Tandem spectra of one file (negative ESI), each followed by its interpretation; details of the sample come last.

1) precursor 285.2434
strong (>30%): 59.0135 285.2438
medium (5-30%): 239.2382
Ion formula C17H33O3-; adduct and structure open. Likely class: Fatty Acyls.
Annotated peaks: 59.0135 C2H3O2-; 239.2382 C16H31O-; 285.2438 C17H33O3- precursor

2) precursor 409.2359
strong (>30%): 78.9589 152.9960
Likely the lipid LPA 16:0 (C19H39O7P, [M-H]-).
Annotated peaks: 78.9589 O3P-; 152.9960 C3H6O5P-

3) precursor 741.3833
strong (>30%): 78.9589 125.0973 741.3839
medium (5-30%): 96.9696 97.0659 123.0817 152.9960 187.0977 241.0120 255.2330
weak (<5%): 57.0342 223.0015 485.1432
Likely the lipid PI 25:1;O2 (C34H63O15P, [M-H]-).
Annotated peaks: 57.0342 C3H5O-; 78.9589 O3P-; 96.9696 H2O4P-; 97.0659 C6H9O-; 123.0817 C8H11O-; 125.0973 C8H13O-; 152.9960 C3H6O5P-; 187.0977 C9H15O4-; 241.0120 C6H10O8P-; 255.2330 C16H31O2-; 741.3839 C34H62O15P- precursor

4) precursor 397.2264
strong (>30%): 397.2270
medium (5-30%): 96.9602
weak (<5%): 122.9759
[M-H]- of C18H38O7S; a weak lead is 2-[2-(2-dodecoxyethoxy)ethoxy]ethyl hydrogen sulfate, CCCCCCCCCCCCOCCOCCOCCOS(=O)(=O)O or something close to it. Likely class: Organic sulfuric acids and derivatives.
Annotated peaks: 96.9602 HO4S-; 122.9759 C2H3O4S-; 397.2270 C18H37O7S- precursor
Structure candidates for C18H38O7S [M-H]-, most likely first: 2-[2-(2-dodecoxyethoxy)ethoxy]ethyl hydrogen sulfate, CCCCCCCCCCCCOCCOCCOCCOS(=O)(=O)O (0.54); other (0.46)

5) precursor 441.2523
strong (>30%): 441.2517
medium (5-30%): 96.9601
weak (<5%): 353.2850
[M-H]- of C20H42O8S; a weak lead is CCCCCCCCCCCCOCCOCCOCCOCCOS(=O)(=O)O or something close to it. Likely class: Organic sulfuric acids and derivatives. A better scan would help confirm this.
Annotated peaks: 96.9601 HO4S-; 441.2517 C20H41O8S- precursor
Structure candidates for C20H42O8S [M-H]-, most likely first: CCCCCCCCCCCCOCCOCCOCCOCCOS(=O)(=O)O (0.52); other (0.48)

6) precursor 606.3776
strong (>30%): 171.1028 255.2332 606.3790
A weak lead: PE 25:1;O, C30H58NO9P, [M-H]-.
Annotated peaks: 171.1028 C9H15O3-; 255.2332 C16H31O2-; 606.3790 C30H57NO9P- precursor

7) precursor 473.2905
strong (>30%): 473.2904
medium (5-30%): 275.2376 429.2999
C28H41O6-; most likely C28H42O6 as [M-H]-. No structure assigned.
Annotated peaks: 275.2376 C19H31O-; 429.2999 C27H41O4-; 473.2904 C28H41O6- precursor

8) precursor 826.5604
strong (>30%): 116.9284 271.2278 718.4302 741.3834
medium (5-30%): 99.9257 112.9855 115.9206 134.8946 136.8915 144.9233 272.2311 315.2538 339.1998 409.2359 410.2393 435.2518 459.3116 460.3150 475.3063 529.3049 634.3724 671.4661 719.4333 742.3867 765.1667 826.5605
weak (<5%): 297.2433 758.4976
Best ion formula, uncertain: C45H81NO10P-. Much of the strong signal is not assigned to this ion.

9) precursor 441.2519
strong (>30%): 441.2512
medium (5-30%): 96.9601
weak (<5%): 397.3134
C20H41O8S-; most likely C20H42O8S as [M-H]-. No structure assigned. Likely class: Organic sulfuric acids and derivatives. A better scan would help confirm this.
Annotated peaks: 96.9601 HO4S-; 441.2512 C20H41O8S- precursor
Structure candidates for C20H42O8S [M-H]-, most likely first: CCCCCCCCCCCCOCCOCCOCCOCCOS(=O)(=O)O (0.46); other (0.54)

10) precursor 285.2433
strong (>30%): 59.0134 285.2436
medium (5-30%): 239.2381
Ion formula C17H33O3-; adduct and structure open. Likely class: Fatty Acyls.
Annotated peaks: 59.0134 C2H3O2-; 239.2381 C16H31O-; 285.2436 C17H33O3- precursor

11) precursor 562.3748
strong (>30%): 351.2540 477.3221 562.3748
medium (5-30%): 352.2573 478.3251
C32H52NO7-; most likely C32H53NO7 as [M-H]-. No structure assigned. A better scan would help confirm this.
Annotated peaks: 351.2540 C21H35O4-; 477.3221 C28H45O6-; 562.3748 C32H52NO7- precursor

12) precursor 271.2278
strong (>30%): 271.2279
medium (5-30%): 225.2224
Ion formula C16H31O3-; adduct and structure open. Likely class: Fatty Acyls.
Annotated peaks: 225.2224 C15H29O-; 271.2279 C16H31O3- precursor

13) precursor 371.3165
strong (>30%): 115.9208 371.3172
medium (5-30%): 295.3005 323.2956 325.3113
Ion formula C22H43O4-; adduct and structure open.

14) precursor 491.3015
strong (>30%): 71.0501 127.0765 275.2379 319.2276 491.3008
Best ion formula, uncertain: C28H43O7-.
Annotated peaks: 71.0501 C4H7O-; 127.0765 C7H11O2-; 275.2379 C19H31O-; 319.2276 C20H31O3-; 491.3008 C28H43O7- precursor

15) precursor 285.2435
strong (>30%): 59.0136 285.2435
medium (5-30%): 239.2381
Ion formula C17H33O3-; adduct and structure open.
Annotated peaks: 59.0136 C2H3O2-; 239.2381 C16H31O-; 285.2435 C17H33O3- precursor

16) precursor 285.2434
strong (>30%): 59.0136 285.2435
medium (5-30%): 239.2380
Ion formula C17H33O3-; adduct and structure open. Likely class: Fatty Acyls.
Annotated peaks: 59.0136 C2H3O2-; 239.2380 C16H31O-; 285.2435 C17H33O3- precursor

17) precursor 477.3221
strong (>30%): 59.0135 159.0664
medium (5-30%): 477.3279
C28H45O6-; most likely C28H46O6 as [M-H]-. No structure assigned.
Annotated peaks: 59.0135 C2H3O2-; 159.0664 C7H11O4-; 477.3279 C28H45O6- precursor

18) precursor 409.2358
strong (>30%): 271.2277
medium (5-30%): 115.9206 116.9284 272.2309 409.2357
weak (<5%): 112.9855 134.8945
A weak lead: LPA 16:0, C19H39O7P, [M-H]-. A better scan would help confirm this.
Annotated peaks: 271.2277 C16H31O3-; 409.2357 C19H38O7P- precursor

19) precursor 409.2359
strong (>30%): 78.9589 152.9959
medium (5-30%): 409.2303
Likely the lipid LPA 16:0 (C19H39O7P, [M-H]-).
Annotated peaks: 78.9589 O3P-; 152.9959 C3H6O5P-
